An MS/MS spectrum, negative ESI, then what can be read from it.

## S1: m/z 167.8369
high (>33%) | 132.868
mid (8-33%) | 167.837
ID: Likely inorganic or metal-containing ion. A better scan would help confirm this. (p = 0.78). tR 2.5 min. CE 77.

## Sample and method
Organism: Escherichia coli
Instrument: Thermo Orbitrap Exploris 240
Strain: clinical isolate
Time: 2 h
Material: bacterial cell pellet
Dose: 4x MIC
Data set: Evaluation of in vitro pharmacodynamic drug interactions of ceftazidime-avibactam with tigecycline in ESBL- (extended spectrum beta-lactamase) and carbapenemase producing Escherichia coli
